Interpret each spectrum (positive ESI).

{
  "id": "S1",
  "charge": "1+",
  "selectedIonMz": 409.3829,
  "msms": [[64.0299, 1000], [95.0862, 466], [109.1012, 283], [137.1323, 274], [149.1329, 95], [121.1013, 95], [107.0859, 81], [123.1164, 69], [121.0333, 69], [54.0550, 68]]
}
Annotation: Low-mass fragments fit 149.1329 C11H17+, 137.1323 C10H17+, 109.1012 C8H13+, 107.0859 C8H11+, 95.0862 C7H11+. RT 0.2 min.

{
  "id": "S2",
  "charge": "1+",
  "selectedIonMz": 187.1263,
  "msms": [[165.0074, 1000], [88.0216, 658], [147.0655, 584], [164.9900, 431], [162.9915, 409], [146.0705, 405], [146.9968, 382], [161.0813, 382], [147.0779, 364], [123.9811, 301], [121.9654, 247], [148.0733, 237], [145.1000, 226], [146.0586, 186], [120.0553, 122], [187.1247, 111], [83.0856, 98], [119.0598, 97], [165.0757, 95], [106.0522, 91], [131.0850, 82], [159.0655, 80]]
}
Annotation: Low-mass fragments fit 83.0856 C6H11+. RT 0.8 min.

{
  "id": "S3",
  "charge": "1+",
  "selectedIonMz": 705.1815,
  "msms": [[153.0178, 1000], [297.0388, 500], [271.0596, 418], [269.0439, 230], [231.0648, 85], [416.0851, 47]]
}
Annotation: Unassigned. RT 2.8 min.

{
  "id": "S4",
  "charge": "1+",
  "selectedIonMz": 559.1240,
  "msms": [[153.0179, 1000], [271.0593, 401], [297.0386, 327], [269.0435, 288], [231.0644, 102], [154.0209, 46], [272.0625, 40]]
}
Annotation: No confident match or formula. RT 3.1 min.

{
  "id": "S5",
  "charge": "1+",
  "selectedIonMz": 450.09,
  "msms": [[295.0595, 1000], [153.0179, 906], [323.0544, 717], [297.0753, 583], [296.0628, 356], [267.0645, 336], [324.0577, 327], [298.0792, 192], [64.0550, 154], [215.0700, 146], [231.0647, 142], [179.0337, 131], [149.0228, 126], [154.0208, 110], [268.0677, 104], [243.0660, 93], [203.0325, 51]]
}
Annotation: [M+H]+ of C24H16O9; best candidate, uncertain: O=C1c2c(O)cc(O)cc2OC(c2ccc(O)cc2)C1c1c(O)cc(O)c2c(=O)ccoc12. What was isolated is the M+1 isotope of that ion. Confidence 0.51. RT 3.2 min.

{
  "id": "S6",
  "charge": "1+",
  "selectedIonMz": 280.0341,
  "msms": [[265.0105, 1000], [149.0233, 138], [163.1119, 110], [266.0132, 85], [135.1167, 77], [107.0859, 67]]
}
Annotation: Unassigned. RT 3.7 min.

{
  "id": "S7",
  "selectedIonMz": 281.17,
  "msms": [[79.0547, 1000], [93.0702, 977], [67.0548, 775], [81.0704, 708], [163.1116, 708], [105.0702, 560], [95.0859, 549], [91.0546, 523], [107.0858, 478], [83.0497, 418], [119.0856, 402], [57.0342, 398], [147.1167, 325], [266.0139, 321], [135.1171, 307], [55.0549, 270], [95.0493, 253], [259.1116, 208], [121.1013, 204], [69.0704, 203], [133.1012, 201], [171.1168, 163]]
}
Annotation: Low-mass fragments fit 163.1116 C11H15O+, 119.0856 C9H11+, 107.0858 C8H11+, 105.0702 C8H9+, 95.0859 C7H11+, 95.0493 C6H7O+, 93.0702 C7H9+, 91.0546 C7H7+, 83.0497 C5H7O+, 81.0704 C6H9+, 79.0547 C6H7+, 69.0704 C5H9+, 67.0548 C5H7+. RT 3.7 min.

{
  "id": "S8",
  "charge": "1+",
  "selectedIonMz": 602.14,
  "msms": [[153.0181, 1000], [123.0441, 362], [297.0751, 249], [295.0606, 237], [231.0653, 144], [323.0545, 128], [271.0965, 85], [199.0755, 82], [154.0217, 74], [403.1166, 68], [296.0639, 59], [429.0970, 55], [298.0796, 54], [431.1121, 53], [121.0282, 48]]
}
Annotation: Best ion formula, uncertain: C32H25O12+. What was isolated is the M+1 isotope of that ion. Confidence 0.69. RT 3.9 min.

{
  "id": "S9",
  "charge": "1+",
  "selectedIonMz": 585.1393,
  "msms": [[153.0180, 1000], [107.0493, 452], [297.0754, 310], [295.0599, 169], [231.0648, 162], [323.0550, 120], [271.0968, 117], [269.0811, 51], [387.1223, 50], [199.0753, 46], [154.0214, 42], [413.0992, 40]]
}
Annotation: Low-mass fragments fit 107.0493 C7H7O+. RT 4.1 min.

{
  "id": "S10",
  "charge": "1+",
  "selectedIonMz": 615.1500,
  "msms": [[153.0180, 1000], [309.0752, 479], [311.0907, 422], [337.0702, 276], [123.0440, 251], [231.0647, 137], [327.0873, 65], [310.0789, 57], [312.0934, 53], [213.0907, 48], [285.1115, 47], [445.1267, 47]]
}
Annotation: Low-mass fragments fit 123.0440 C7H7O2+. RT 4.2 min.

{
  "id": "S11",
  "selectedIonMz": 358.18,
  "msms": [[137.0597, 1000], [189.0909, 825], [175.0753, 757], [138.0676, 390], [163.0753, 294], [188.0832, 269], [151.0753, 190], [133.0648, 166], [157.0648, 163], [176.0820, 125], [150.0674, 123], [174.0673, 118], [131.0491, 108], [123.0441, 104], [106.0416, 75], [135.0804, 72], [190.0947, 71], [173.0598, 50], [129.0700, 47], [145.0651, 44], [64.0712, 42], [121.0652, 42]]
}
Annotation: Low-mass fragments fit 135.0804 C9H11O+, 123.0441 C7H7O2+. RT 4.2 min.

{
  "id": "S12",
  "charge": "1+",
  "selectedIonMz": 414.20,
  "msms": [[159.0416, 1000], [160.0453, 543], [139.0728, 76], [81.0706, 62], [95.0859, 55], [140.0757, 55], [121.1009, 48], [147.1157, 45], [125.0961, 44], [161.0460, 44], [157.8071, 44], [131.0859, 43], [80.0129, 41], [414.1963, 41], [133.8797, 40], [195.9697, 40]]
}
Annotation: Low-mass fragments fit 95.0859 C7H11+. RT 4.3 min.

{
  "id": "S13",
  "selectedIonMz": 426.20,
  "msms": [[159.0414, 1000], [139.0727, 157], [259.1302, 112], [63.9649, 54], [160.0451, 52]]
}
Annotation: Not annotated. RT 4.7 min.

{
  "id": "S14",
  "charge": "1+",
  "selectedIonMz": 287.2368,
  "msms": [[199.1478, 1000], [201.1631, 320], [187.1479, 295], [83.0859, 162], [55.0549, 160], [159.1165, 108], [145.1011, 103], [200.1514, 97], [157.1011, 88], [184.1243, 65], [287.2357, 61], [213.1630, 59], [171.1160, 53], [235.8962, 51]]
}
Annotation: Low-mass fragments fit 159.1165 C12H15+, 157.1011 C12H13+, 145.1011 C11H13+, 83.0859 C6H11+. RT 4.8 min.

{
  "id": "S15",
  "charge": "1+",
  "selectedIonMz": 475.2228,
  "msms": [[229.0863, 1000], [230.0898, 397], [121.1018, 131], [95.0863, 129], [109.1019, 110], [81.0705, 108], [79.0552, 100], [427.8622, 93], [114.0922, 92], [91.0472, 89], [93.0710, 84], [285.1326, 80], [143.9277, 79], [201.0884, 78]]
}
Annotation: Low-mass fragments fit 109.1019 C8H13+, 81.0705 C6H9+. RT 5.0 min.

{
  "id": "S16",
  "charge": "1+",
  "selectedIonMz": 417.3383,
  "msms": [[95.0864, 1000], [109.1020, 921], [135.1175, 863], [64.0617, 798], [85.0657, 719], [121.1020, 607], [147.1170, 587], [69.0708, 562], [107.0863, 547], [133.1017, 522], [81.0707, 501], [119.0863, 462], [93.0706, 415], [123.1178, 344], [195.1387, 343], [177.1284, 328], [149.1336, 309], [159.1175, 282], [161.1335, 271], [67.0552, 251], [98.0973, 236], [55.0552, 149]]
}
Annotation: Low-mass fragments fit 159.1175 C12H15+, 93.0706 C7H9+. RT 5.0 min.

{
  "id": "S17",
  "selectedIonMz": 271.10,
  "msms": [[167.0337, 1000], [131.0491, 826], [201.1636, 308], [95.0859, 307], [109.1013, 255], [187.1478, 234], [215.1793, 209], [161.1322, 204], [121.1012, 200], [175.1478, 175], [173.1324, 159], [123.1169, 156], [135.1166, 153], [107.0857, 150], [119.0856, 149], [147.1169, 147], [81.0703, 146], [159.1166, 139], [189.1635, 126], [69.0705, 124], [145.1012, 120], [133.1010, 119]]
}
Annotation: Low-mass fragments fit 173.1324 C13H17+, 161.1322 C12H17+, 159.1166 C12H15+, 145.1012 C11H13+, 119.0856 C9H11+, 109.1013 C8H13+, 107.0857 C8H11+, 95.0859 C7H11+, 81.0703 C6H9+, 69.0705 C5H9+. RT 5.3 min.

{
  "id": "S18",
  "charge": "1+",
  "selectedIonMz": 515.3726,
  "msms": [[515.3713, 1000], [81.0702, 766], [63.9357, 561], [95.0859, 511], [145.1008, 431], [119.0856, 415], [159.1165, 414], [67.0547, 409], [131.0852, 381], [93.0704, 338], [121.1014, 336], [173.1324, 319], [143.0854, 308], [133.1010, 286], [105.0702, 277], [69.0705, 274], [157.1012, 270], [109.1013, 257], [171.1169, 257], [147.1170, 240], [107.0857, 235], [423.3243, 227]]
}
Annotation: Low-mass fragments fit 173.1324 C13H17+, 171.1169 C13H15+, 159.1165 C12H15+, 157.1012 C12H13+, 145.1008 C11H13+, 143.0854 C11H11+, 131.0852 C10H11+, 119.0856 C9H11+, 109.1013 C8H13+, 107.0857 C8H11+, 105.0702 C8H9+, 95.0859 C7H11+, 93.0704 C7H9+, 81.0702 C6H9+, 69.0705 C5H9+, 67.0547 C5H7+. RT 5.5 min.

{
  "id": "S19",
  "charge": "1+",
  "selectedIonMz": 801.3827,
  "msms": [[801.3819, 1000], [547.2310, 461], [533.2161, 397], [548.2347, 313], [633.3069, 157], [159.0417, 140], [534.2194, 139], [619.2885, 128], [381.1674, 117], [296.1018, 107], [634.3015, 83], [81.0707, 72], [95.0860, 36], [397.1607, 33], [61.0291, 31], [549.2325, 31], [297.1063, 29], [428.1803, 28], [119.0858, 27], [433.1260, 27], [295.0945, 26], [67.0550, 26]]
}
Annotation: Low-mass fragments fit 119.0858 C9H11+, 95.0860 C7H11+. RT 5.8 min.

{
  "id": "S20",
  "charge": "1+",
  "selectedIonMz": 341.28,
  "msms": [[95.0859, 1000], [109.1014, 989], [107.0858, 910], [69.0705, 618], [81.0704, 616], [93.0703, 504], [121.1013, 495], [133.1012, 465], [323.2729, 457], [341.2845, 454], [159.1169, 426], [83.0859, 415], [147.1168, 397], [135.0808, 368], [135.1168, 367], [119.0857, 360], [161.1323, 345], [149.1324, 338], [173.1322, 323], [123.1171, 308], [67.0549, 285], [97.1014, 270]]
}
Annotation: Low-mass fragments fit 161.1323 C12H17+, 149.1324 C11H17+, 135.0808 C9H11O+, 119.0857 C9H11+, 109.1014 C8H13+, 107.0858 C8H11+, 97.1014 C7H13+, 95.0859 C7H11+, 93.0703 C7H9+, 83.0859 C6H11+, 81.0704 C6H9+, 69.0705 C5H9+, 67.0549 C5H7+. RT 6.2 min.

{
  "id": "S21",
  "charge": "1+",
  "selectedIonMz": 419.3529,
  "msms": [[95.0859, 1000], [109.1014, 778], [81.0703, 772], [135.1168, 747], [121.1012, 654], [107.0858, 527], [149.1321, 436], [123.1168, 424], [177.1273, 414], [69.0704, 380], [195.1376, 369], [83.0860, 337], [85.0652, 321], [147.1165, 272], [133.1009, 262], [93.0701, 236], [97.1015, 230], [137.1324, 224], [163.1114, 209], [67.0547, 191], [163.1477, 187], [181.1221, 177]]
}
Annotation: Low-mass fragments fit 163.1477 C12H19+, 149.1321 C11H17+, 137.1324 C10H17+, 109.1014 C8H13+, 107.0858 C8H11+, 97.1015 C7H13+, 95.0859 C7H11+, 93.0701 C7H9+, 85.0652 C5H9O+, 83.0860 C6H11+, 81.0703 C6H9+, 69.0704 C5H9+, 67.0547 C5H7+. RT 6.5 min.

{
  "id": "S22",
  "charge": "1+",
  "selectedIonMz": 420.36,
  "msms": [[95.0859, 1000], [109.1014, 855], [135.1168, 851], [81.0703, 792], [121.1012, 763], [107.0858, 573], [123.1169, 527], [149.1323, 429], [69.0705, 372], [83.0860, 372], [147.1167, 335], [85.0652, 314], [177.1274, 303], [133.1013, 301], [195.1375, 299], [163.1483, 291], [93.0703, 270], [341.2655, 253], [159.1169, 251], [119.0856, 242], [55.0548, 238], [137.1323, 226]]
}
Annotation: Low-mass fragments fit 163.1483 C12H19+, 159.1169 C12H15+, 149.1323 C11H17+, 137.1323 C10H17+, 119.0856 C9H11+, 109.1014 C8H13+, 107.0858 C8H11+, 95.0859 C7H11+, 93.0703 C7H9+, 85.0652 C5H9O+, 83.0860 C6H11+, 81.0703 C6H9+, 69.0705 C5H9+, 55.0548 C4H7+. RT 6.5 min.

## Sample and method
Organism: Euphorbiaceae
MS platform: Q-Exactive Plus
Preparation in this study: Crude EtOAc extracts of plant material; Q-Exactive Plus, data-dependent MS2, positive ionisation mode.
Extract: ethyl acetate
Material: plant crude extract
Setting: New Caledonia
Method: Q-Exactive Plus, ddMS2, positive mode
Project: New Caledonian Euphorbiaceae part1
